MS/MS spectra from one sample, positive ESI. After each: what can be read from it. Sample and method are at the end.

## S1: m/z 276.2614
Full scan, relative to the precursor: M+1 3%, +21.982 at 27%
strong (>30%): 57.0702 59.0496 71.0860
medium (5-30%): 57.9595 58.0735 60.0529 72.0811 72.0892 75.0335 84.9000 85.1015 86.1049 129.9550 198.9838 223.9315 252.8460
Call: Likely formula C16H34O3 ([M+H]+, ion C16H35O3+). What was isolated is the M+1 isotope of that ion. Retention 5.7 min. Collision energy 35.

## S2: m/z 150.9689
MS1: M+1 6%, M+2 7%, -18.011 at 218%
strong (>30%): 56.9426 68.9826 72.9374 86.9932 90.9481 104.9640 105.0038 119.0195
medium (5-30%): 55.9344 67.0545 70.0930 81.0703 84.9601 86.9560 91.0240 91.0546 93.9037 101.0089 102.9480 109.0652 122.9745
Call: Likely iron adduct ion: FeC2H7O4+. Retention 5.7 min. Collision energy 35.

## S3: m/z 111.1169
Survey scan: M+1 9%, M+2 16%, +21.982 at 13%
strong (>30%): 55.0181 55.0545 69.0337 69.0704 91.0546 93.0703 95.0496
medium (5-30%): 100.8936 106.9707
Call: Ion formula C8H15+; adduct and structure open. Retention 5.7 min. Collision energy 35.

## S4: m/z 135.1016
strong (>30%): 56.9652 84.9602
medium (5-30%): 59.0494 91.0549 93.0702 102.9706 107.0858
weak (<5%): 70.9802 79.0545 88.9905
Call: Tentative composition C6H15O3+. Much of the strong signal is not assigned to this ion. The spectrum may be mixed. Retention 5.7 min. Collision energy 35.

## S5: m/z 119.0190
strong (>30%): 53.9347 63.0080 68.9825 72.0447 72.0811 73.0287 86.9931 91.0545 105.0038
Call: Likely magnesium adduct ion: MgC2H7O4+. A better scan would help confirm this. The spectrum may be mixed. Retention 5.7 min. Collision energy 35.

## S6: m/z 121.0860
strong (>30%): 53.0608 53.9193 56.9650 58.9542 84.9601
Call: Likely formula C5H12O3 ([M+H]+, ion C5H13O3+). Much of the strong signal is not assigned to this ion. The spectrum may be mixed. Retention 5.7 min. Collision energy 35.

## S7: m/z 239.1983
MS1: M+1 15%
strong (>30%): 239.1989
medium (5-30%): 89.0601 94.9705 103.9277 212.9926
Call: Ion formula C13H28NaO2+; adduct and structure open. This ion alone may not settle the call. Retention 5.7 min. Collision energy 35.

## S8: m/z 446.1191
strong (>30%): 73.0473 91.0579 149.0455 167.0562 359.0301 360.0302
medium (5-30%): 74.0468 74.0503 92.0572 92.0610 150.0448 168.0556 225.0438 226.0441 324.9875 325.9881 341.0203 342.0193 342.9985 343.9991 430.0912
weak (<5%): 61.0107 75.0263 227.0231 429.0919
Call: Likely siloxane background ion. Retention 5.7 min. Collision energy 35.

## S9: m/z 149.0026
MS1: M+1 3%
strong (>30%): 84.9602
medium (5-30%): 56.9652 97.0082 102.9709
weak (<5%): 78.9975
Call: Likely calcium adduct ion: CaC5H5N2O+. Retention 5.7 min. Collision energy 35.

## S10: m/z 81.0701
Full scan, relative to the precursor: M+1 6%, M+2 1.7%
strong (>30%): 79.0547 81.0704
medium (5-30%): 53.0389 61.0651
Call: Tentative composition C6H9+. Possibly formed in the source. Retention 5.7 min. Collision energy 35.

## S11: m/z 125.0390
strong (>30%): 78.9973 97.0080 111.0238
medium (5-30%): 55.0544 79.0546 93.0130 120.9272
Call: Likely aluminium adduct ion: AlC2H10O4+. A better scan would help confirm this. Retention 5.7 min. Collision energy 35.

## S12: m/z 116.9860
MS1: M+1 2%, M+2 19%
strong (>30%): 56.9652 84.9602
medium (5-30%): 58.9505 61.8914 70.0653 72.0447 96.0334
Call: Likely inorganic or metal-containing ion. A better scan would help confirm this. Retention 5.7 min. Collision energy 35.

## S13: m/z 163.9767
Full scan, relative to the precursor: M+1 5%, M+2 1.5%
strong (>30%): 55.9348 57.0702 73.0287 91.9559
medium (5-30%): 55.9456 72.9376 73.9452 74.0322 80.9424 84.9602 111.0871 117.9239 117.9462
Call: Likely inorganic or metal-containing ion. Retention 5.7 min. Collision energy 35.

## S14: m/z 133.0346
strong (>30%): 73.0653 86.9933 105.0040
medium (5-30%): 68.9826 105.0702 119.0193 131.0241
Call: Likely magnesium adduct ion: MgC3H9O4+. The spectrum may be mixed. Retention 5.7 min. Collision energy 35.

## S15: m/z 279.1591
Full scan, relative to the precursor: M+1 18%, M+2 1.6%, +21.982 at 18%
strong (>30%): 149.0240 [C8H5O3+]
medium (5-30%): 57.0702 [C4H9+] 219.0577
weak (<5%): 59.0494
Call: [M+H]+ of C16H22O4; probably Dibutyl phthalate, CCCCOC(=O)c1ccccc1C(=O)OCCCC or a near isomer. Likely class: Benzene and substituted derivatives. Retention 5.7 min. Collision energy 35.
Possible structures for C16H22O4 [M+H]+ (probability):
Dibutyl phthalate, CCCCOC(=O)c1ccccc1C(=O)OCCCC, p=0.82
Diisobutyl phthalate, CC(C)COC(=O)c1ccccc1C(=O)OCC(C)C, p=0.06
other, p=0.12

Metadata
Source: Vibrio cholerae
Mass spectrometer: Thermo Fusion Orbitrap
Study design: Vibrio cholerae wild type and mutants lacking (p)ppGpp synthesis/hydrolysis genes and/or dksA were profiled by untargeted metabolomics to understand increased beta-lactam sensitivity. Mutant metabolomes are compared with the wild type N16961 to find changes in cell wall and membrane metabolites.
Method: rp pos
Strain: N16961 background
Material: bacterial cells
Title: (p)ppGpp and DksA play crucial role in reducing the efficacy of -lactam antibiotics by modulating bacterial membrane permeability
